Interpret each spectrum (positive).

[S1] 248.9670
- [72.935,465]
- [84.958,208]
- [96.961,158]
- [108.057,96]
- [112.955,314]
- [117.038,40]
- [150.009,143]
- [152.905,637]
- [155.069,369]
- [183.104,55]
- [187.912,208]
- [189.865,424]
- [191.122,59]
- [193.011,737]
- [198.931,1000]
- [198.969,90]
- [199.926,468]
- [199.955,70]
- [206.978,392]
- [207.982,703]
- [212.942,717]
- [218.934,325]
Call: Likely inorganic or metal-containing ion. Estimated probability 0.65. Retention time: 23.9 min.

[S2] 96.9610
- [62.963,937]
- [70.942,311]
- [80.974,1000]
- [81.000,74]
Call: Likely inorganic or metal-containing ion. Estimated probability 0.80. Retention time: 23.9 min.

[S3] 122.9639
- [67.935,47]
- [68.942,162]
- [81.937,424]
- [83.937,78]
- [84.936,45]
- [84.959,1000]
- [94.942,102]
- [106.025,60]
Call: Likely inorganic or metal-containing ion. Estimated probability 0.80. Retention time: 23.9 min.

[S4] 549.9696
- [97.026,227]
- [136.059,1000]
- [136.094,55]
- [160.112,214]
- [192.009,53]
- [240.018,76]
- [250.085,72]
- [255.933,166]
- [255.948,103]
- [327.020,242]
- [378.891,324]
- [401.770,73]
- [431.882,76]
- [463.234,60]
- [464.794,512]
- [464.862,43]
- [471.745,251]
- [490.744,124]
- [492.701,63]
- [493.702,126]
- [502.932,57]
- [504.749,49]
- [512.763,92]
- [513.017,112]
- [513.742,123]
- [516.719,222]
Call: Likely inorganic or metal-containing ion. Estimated probability 0.65. Retention time: 24.0 min.

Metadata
Organism or sample type: Homo sapiens
Mass spectrometer: 6540 Q-TOF LC/MS
Preparation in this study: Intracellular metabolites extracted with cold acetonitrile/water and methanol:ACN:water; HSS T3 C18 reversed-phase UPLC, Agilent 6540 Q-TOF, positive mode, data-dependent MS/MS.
Sample metadata: time: 16 h; treatment: anti-CD3/CD28 antibodies; material: MAIT cells (CD161+ TCR Va7.2+), intracellular extract
Data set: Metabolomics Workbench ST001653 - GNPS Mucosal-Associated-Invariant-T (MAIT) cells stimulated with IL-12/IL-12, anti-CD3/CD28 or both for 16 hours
